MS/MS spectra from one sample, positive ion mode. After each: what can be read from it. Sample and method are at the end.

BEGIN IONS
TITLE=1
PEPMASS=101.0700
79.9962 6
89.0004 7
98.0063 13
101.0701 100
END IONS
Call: Ion formula probably C4H9N2O+. This scan alone may not settle the call. Observed at 11.7 min.

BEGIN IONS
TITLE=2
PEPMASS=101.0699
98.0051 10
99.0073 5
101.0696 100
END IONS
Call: Ion formula C4H9N2O+; adduct and structure open. This scan alone may not settle the call. Observed at 11.8 min.

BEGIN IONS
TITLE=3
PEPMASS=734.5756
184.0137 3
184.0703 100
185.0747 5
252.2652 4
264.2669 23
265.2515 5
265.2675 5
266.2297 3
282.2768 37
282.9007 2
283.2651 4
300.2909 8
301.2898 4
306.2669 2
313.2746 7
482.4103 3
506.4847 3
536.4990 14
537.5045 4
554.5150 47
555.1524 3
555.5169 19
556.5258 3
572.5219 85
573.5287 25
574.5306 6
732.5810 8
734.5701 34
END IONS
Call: Mass differences fit C6H10O5 to 572.5219, C6H12O6 to 554.5150. Observed at 11.8 min.

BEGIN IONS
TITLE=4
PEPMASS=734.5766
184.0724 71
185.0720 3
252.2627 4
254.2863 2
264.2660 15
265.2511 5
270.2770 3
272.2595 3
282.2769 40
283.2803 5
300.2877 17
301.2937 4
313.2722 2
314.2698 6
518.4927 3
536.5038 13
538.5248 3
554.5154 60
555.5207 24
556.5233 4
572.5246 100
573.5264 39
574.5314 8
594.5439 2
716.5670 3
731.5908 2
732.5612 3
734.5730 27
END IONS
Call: Candidate ion formulas, none certain: C47H76NO5+ (90% of fragment height); C39H81N3O7P+ (92% of fragment height). Mass differences fit C6H10O5 to 572.5246, C6H12O6 to 554.5154. Observed at 11.8 min.

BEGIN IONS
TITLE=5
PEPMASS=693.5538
81.0623 3
200.1176 3
223.8552 3
266.2797 6
270.2549 3
282.2753 3
299.2554 4
308.2924 5 C20H38NO+
309.3009 3
326.3062 18 C20H40NO2+
460.3609 3
533.4579 3
534.5233 8 C35H68NO2+ (C2H10NO5P lost)
535.5208 4
549.5110 6
550.5117 9
551.5067 6
552.3809 3
552.5336 100 C35H70NO3+ (C2H8NO4P lost)
553.4841 4
553.5401 44
554.5389 9
631.3356 3
675.9568 3
690.5251 6
691.4555 4
691.5408 12
693.5544 73 C37H78N2O7P+ precursor
END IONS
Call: A weak lead: PE-Cer 35:0;O3, C37H77N2O7P, [M+H]+. Confidence 0.91. Observed at 11.9 min.

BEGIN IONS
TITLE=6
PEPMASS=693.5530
87.0431 3
185.0637 3
203.1297 3
253.2167 4 C16H29O2+
266.2905 3
280.2931 4
284.2890 3
299.2578 8
308.2945 7 C20H38NO+
326.2984 13
327.3064 3
338.3043 3
359.2733 3
367.1356 3
519.0207 3
534.5255 8 C35H68NO2+ (C2H10NO5P lost)
550.5197 31 C35H68NO3+ (C2H10NO4P lost)
551.5078 5
552.4655 8
552.5328 100 C35H70NO3+ (C2H8NO4P lost)
553.5388 26
554.5438 5
675.5515 4
690.5063 3
691.4548 4
691.5331 13
691.5880 6
693.5555 32 C37H78N2O7P+ precursor
END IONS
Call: A weak lead: PE-Cer 35:0;O3, C37H77N2O7P, [M+H]+. Confidence 0.90. Observed at 11.9 min.

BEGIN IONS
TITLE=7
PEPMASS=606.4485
80.9454 5
95.0828 7
97.0980 5
183.1773 9
183.9551 5
201.1830 7 C12H25O2+
226.1142 4
243.1985 32
244.1853 4
252.2668 5 C17H34N+
257.1244 5
257.2093 100 C15H29O3+
258.2106 6
265.2508 10 C18H33O+
271.2256 9 C16H31O3+
336.2230 9
341.3115 4
350.2447 39 C17H37NO4P+
351.2546 5
365.2664 6
380.2179 14 C17H35NO6P+
464.3540 4
465.4348 31 C30H57O3+ (C2H8NO4P lost)
466.4311 9
603.3008 4
603.5134 11
604.5045 9
606.4472 57 C32H65NO7P+ precursor
END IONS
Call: Probably PE O-27:1, C32H64NO7P, as [M+H]+. Confidence 0.75. Observed at 11.8 min.

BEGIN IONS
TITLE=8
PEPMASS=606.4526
95.0833 25
111.1148 11
121.0997 11 C9H13+
123.1180 15 C9H15+
135.1166 15 C10H15+
165.1638 9 C12H21+
183.1670 16
187.1641 9
201.1843 14 C12H25O2+
208.8233 11
223.2107 9
226.2141 11 C14H28NO+
240.0941 11
243.1905 9
243.2120 9 C18H27+
245.0474 9
257.1676 12
257.2116 100 C15H29O3+
258.1655 9
258.2087 17 C14H28NO3+
271.2256 18 C16H31O3+
350.2511 26
465.4368 25
564.2817 14
588.4644 10
603.4084 21
604.3337 10
606.4519 62 C32H65NO7P+ precursor
END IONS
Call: Likely formula C32H64NO7P ([M+H]+, ion C32H65NO7P+). This scan alone may not settle the call. Confidence 0.89. Observed at 11.8 min.

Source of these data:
Organism or sample type: Mus musculus
Acquired on: maXis
Study design: Fecal metabolomics of mice on high-fat or normal chow diet across NAFLD, NASH and HCC models, including knockouts of immune genes (Iga, Cd8a, Rag1) and antibiotic treatment. The design compares immune-deficient mice with wild-type controls and diets.
Run details: extract: ethanol-water (9:1); genotype: wild type; treatment: normal chow diet; antibiotics: none; health: NASH,lean, adenomas; method: reverse phase C18, ESI positive, maXis Impact HD; material: feces; time: 11 months; strain: C57Bl/6
Title: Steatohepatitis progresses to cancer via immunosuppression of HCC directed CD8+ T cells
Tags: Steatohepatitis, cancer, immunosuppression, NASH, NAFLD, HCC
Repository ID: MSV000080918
